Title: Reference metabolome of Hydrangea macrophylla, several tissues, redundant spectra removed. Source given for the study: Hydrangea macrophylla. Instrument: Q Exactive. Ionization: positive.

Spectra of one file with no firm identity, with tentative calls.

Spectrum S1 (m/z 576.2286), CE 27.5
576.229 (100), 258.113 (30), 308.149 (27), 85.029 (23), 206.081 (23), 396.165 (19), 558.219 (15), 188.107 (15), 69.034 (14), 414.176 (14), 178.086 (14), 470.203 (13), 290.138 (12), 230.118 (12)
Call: Ion formula probably C25H38NO14+. Estimated probability 0.88.
Peaks:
  576.229 precursor
  558.219 C25H36NO13+ loss of H2O
  470.203 C22H32NO10+
  414.176 C19H28NO9+
  396.165 C19H26NO8+
  308.149 C16H22NO5+
  290.138 C16H20NO4+
  258.113 C15H16NO3+
  230.118 C14H16NO2+
  206.081 C11H12NO3+
  188.107 C12H14NO+
  178.086 C10H12NO2+
  85.029 C4H5O2+
  69.034 C4H5O+

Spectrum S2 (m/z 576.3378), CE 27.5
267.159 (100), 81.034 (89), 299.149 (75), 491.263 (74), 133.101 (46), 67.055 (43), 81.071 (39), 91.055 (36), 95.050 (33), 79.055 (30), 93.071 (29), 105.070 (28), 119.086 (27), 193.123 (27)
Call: Fragments with one fitting formula: 133.101 C10H13+, 119.086 C9H11+, 105.070 C8H9+, 95.050 C6H7O+, 93.071 C7H9+, 91.055 C7H7+, 81.034 C5H5O+.

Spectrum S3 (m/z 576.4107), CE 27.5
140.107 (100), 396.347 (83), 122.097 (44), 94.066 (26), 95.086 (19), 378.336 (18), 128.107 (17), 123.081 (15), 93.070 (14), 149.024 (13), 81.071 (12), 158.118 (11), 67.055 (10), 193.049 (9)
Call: Tentative formulas, best first: C30H58NO9+ 0.67. Under C30H58NO9+: peaks explained: 396.347 C24H46NO3+, 193.049 C10H9O4+, 158.118 C8H16NO2+, 149.024 C8H5O3+, 140.107 C8H14NO+, 128.107 C7H14NO+, 123.081 C8H11O+, 122.097 C8H12N+, 95.086 C7H11+, 94.066 C6H8N+, 93.070 C7H9+, 81.071 C6H9+, 67.055 C5H7+.

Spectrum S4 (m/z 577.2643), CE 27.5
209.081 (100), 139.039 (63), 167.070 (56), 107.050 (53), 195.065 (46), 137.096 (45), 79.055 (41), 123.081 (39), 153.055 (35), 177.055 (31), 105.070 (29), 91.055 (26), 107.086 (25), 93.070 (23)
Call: Ion formula probably C30H41O11+. Estimated probability 0.83.
Peaks:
  209.081 C11H13O4+
  195.065 C10H11O4+
  177.055 C10H9O3+
  167.070 C9H11O3+
  153.055 C8H9O3+
  139.039 C7H7O3+
  137.096 C9H13O+
  123.081 C8H11O+
  107.086 C8H11+
  107.050 C7H7O+
  105.070 C8H9+
  93.070 C7H9+
  91.055 C7H7+
  79.055 C6H7+

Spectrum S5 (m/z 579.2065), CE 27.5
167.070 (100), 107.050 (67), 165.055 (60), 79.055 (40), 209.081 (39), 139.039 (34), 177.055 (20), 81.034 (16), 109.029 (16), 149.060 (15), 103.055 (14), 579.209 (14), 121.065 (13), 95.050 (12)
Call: Ion formula probably C28H35O13+. Estimated probability 0.78.
Peaks:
  579.209 precursor
  209.081 C11H13O4+
  177.055 C10H9O3+
  167.070 C9H11O3+
  165.055 C9H9O3+
  149.060 C9H9O2+
  139.039 C7H7O3+
  121.065 C8H9O+
  109.029 C6H5O2+
  107.050 C7H7O+
  103.055 C8H7+
  95.050 C6H7O+
  81.034 C5H5O+
  79.055 C6H7+

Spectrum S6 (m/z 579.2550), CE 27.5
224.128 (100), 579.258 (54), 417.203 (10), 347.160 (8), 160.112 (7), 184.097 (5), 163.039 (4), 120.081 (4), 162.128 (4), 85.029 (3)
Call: Fragments with one fitting formula: 160.112 C11H14N+. Tentative formulas, best first: C28H39N2O11+ 0.39.

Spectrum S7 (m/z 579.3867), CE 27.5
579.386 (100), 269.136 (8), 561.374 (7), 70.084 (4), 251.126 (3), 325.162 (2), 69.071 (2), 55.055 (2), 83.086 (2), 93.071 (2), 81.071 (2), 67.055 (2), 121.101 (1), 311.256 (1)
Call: Fragments with one fitting formula: 121.101 C9H13+, 93.071 C7H9+, 83.086 C6H11+.

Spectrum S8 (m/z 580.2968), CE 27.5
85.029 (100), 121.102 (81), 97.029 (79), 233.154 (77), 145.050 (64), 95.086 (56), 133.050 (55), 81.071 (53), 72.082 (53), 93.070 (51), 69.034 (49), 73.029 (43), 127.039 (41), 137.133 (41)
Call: Ion formula probably C26H46NO13+. Estimated probability 0.82.
Peaks:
  233.154 C15H21O2+
  145.050 C6H9O4+
  137.133 C10H17+
  133.050 C5H9O4+
  127.039 C6H7O3+
  121.102 C9H13+
  97.029 C5H5O2+
  95.086 C7H11+
  93.070 C7H9+
  85.029 C4H5O2+
  81.071 C6H9+
  73.029 C3H5O2+
  69.034 C4H5O+

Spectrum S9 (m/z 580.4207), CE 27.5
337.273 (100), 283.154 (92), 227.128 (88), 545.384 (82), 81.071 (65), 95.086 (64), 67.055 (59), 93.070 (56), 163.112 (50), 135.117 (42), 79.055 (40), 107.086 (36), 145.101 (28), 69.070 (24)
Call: Ion formula C33H58NO7+; adduct and structure open. Estimated probability 0.99.
Peaks:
  545.384 C33H53O6+ loss of H2O + NH3
  283.154 C15H23O5+
  227.128 C12H19O4+
  163.112 C11H15O+
  145.101 C11H13+
  135.117 C10H15+
  107.086 C8H11+
  95.086 C7H11+
  93.070 C7H9+
  81.071 C6H9+
  79.055 C6H7+
  69.070 C5H9+
  67.055 C5H7+

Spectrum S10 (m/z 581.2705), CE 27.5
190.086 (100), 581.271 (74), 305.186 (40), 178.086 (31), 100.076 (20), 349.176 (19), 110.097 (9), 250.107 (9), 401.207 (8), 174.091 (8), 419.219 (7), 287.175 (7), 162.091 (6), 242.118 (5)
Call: Fragments with one fitting formula: 162.091 C10H12NO+, 110.097 C7H12N+, 100.076 C5H10NO+. Tentative formulas, best first: C28H41N2O11+ 0.48.

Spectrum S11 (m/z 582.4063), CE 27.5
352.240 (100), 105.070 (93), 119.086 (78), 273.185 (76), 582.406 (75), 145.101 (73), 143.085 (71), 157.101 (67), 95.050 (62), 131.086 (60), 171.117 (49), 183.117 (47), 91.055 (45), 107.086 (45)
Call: Fragments with one fitting formula: 157.101 C12H13+, 145.101 C11H13+, 131.086 C10H11+, 119.086 C9H11+, 107.086 C8H11+, 105.070 C8H9+, 95.050 C6H7O+, 91.055 C7H7+.

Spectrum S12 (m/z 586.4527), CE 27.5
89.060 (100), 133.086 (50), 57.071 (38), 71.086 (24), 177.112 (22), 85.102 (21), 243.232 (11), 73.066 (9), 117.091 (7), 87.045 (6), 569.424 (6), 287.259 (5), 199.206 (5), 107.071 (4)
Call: Tentatively CCCCCCCCCCCOCCOCCOCCOCCOCCOCCOCCOCCOCCO or a related isomer (C29H60O10, [M+NH4]+). Estimated probability 0.62.
Peaks:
  287.259 C17H35O3+
  243.232 C15H31O2+
  199.206 C13H27O+
  177.112 C8H17O4+
  133.086 C6H13O3+
  117.091 C6H13O2+
  107.071 C4H11O3+
  89.060 C4H9O2+
  87.045 C4H7O2+
  85.102 C6H13+
  73.066 C4H9O+
  71.086 C5H11+
  57.071 C4H9+
Ranked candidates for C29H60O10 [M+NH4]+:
  CCCCCCCCCCCOCCOCCOCCOCCOCCOCCOCCOCCOCCO: 0.62
  none of these: 0.38

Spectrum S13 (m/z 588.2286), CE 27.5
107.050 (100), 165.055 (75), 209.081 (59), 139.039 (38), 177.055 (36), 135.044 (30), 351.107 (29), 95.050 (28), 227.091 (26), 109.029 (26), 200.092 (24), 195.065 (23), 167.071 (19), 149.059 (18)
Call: Fragments with one fitting formula: 167.071 C9H11O3+, 139.039 C7H7O3+, 109.029 C6H5O2+, 107.050 C7H7O+, 95.050 C6H7O+.

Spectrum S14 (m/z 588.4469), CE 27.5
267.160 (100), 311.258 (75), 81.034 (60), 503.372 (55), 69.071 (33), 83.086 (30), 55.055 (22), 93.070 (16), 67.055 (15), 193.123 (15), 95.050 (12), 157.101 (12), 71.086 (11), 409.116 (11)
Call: Likely formula C32H58O8 ([M+NH4]+, ion C32H62NO8+). Estimated probability 0.89.
Peaks:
  311.258 C19H35O3+
  267.160 C15H23O4+
  193.123 C12H17O2+
  157.101 C12H13+
  95.050 C6H7O+
  93.070 C7H9+
  83.086 C6H11+
  81.034 C5H5O+
  71.086 C5H11+
  69.071 C5H9+
  67.055 C5H7+
  55.055 C4H7+

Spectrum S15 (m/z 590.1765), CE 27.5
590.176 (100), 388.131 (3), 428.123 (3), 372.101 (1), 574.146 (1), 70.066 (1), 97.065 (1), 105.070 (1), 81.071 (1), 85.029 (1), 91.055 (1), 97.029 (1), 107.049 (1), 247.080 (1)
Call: Fragments with one fitting formula: 107.049 C7H7O+, 105.070 C8H9+, 97.065 C6H9O+, 97.029 C5H5O2+, 85.029 C4H5O2+, 81.071 C6H9+. Tentative formulas, best first: C30H28N3O10+ 0.24.

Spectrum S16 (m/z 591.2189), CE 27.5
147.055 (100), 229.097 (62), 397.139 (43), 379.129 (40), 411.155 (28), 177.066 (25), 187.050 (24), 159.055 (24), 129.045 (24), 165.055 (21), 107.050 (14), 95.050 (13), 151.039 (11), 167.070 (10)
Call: Likely formula C28H34N2O12 ([M+H]+, ion C28H35N2O12+). Estimated probability 0.78.
Peaks:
  411.155 C22H23N2O6+
  397.139 C21H21N2O6+
  379.129 C21H19N2O5+
  229.097 C13H13N2O2+
  187.050 C10H7N2O2+
  177.066 C9H9N2O2+
  167.070 C9H11O3+
  165.055 C9H9O3+
  159.055 C9H7N2O+
  151.039 C8H7O3+
  147.055 C8H7N2O+
  129.045 C8H5N2+
  107.050 C7H7O+
  95.050 C6H7O+

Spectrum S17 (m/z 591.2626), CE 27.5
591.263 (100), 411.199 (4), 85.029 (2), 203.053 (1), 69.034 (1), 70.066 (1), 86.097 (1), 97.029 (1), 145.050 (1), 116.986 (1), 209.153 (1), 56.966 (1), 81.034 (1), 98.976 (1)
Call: Fragments with one fitting formula: 145.050 C6H9O4+, 97.029 C5H5O2+, 86.097 C5H12N+, 81.034 C5H5O+.

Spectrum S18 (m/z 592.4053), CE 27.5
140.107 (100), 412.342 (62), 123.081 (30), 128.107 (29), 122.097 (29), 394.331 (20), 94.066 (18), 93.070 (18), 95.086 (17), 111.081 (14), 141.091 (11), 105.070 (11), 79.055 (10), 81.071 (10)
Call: Likely the lipid HexCer 24:1;O4 (C30H57NO10, [M+H]+). Estimated probability 0.75.
Peaks:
  141.091 C8H13O2+
  140.107 C8H14NO+
  128.107 C7H14NO+
  123.081 C8H11O+
  122.097 C8H12N+
  111.081 C7H11O+
  105.070 C8H9+
  95.086 C7H11+
  94.066 C6H8N+
  93.070 C7H9+
  81.071 C6H9+
  79.055 C6H7+

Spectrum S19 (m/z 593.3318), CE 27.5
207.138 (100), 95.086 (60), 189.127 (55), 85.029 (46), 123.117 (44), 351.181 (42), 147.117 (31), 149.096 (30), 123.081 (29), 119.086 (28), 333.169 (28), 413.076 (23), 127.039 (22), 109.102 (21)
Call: Ion formula probably C32H49O10+. Estimated probability 0.81.
Peaks:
  351.181 C19H27O6+
  333.169 C19H25O5+
  207.138 C13H19O2+
  189.127 C13H17O+
  149.096 C10H13O+
  147.117 C11H15+
  127.039 C6H7O3+
  123.117 C9H15+
  123.081 C8H11O+
  119.086 C9H11+
  109.102 C8H13+
  95.086 C7H11+
  85.029 C4H5O2+

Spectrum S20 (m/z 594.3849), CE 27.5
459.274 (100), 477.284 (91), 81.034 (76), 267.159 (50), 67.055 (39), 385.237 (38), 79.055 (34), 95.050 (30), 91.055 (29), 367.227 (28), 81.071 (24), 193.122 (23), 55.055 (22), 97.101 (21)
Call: Fragments with one fitting formula: 97.101 C7H13+, 95.050 C6H7O+, 91.055 C7H7+, 81.071 C6H9+.

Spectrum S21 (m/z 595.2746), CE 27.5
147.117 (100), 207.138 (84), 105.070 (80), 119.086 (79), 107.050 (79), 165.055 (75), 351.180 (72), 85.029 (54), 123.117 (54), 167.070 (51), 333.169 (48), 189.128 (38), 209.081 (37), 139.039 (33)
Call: Ion formula probably C30H43O12+. Estimated probability 0.88.
Peaks:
  351.180 C19H27O6+
  333.169 C19H25O5+
  209.081 C11H13O4+
  207.138 C13H19O2+
  189.128 C13H17O+
  167.070 C9H11O3+
  165.055 C9H9O3+
  147.117 C11H15+
  139.039 C7H7O3+
  123.117 C9H15+
  119.086 C9H11+
  107.050 C7H7O+
  105.070 C8H9+
  85.029 C4H5O2+

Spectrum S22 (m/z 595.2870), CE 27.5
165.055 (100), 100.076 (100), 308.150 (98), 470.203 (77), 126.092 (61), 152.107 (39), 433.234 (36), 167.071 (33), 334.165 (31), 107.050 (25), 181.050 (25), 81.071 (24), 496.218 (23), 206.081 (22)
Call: Fragments with one fitting formula: 167.071 C9H11O3+, 152.107 C9H14NO+, 126.092 C7H12NO+, 107.050 C7H7O+, 100.076 C5H10NO+. Tentative formulas, best first: C29H43N2O11+ 0.09.

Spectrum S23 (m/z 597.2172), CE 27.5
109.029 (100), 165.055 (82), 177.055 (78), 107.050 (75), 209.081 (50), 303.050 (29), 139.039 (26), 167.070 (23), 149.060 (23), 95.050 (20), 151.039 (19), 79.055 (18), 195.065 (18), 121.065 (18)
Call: Likely formula C28H36O14 ([M+H]+, ion C28H37O14+). Estimated probability 0.75.
Peaks:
  303.050 C15H11O7+
  209.081 C11H13O4+
  195.065 C10H11O4+
  177.055 C10H9O3+
  167.070 C9H11O3+
  165.055 C9H9O3+
  151.039 C8H7O3+
  149.060 C9H9O2+
  139.039 C7H7O3+
  121.065 C8H9O+
  109.029 C6H5O2+
  107.050 C7H7O+
  95.050 C6H7O+
  79.055 C6H7+

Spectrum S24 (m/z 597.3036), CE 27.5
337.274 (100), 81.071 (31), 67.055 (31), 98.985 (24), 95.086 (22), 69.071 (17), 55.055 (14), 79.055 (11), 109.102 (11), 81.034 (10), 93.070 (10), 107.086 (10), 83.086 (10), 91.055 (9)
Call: Tentatively the lipid LPI 18:2 (C27H49O12P, [M+H]+). Estimated probability 0.59.
Peaks:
  337.274 C21H37O3+
  109.102 C8H13+
  107.086 C8H11+
  98.985 H4O4P+
  95.086 C7H11+
  93.070 C7H9+
  91.055 C7H7+
  83.086 C6H11+
  81.071 C6H9+
  81.034 C5H5O+
  79.055 C6H7+
  69.071 C5H9+
  67.055 C5H7+
  55.055 C4H7+

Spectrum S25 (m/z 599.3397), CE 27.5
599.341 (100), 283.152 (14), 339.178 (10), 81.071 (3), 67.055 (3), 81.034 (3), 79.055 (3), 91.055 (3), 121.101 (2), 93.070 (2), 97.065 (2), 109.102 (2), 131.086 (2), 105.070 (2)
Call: Ion formula probably C29H52NaO11+. Estimated probability 0.59.
Peaks:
  599.341 precursor
  339.178 C16H28NaO6+
  283.152 C13H24NaO5+
  131.086 C10H11+
  121.101 C9H13+
  109.102 C8H13+
  105.070 C8H9+
  97.065 C6H9O+
  93.070 C7H9+
  91.055 C7H7+
  81.071 C6H9+
  81.034 C5H5O+
  79.055 C6H7+
  67.055 C5H7+

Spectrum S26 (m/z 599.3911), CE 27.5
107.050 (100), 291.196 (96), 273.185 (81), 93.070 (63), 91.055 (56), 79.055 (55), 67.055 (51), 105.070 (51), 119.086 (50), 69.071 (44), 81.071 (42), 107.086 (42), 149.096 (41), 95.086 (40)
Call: Fragments with one fitting formula: 149.096 C10H13O+, 119.086 C9H11+, 107.086 C8H11+, 107.050 C7H7O+, 105.070 C8H9+, 95.086 C7H11+, 93.070 C7H9+, 91.055 C7H7+. Tentative formulas, best first: C29H60O10P+ 0.30; C34H56NaO7+ 0.23.

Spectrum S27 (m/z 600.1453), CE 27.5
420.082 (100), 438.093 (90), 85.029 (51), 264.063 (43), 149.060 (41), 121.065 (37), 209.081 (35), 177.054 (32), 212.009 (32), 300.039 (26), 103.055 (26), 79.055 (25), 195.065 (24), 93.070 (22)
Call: Neutral losses: C6H10O5 to 438.093, C6H12O6 to 420.082. Fragments with one fitting formula: 121.065 C8H9O+, 103.055 C8H7+, 93.070 C7H9+.

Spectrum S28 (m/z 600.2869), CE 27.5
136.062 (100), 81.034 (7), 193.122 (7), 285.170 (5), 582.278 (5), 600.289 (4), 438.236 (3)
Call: Ion formula probably C26H42N5O11+. Estimated probability 0.51.
Peaks:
  600.289 precursor
  582.278 C26H40N5O10+ loss of H2O
  285.170 C15H25O5+
  193.122 C12H17O2+
  136.062 C5H6N5+
  81.034 C5H5O+

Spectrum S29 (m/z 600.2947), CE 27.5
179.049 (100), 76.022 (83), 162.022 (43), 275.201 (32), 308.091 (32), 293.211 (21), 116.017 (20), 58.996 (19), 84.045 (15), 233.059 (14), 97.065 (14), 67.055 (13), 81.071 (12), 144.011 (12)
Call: Ion formula probably C28H46N3O9S+. Likely class: Carboxylic acids and derivatives. Estimated probability 0.86.
Peaks:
  308.091 C10H18N3O6S+
  275.201 C18H27O2+
  233.059 C8H13N2O4S+
  179.049 C5H11N2O3S+
  162.022 C5H8NO3S+
  144.011 C5H6NO2S+
  116.017 C4H6NOS+
  97.065 C6H9O+
  84.045 C4H6NO+
  81.071 C6H9+
  76.022 C2H6NS+
  67.055 C5H7+
  58.996 C2H3S+
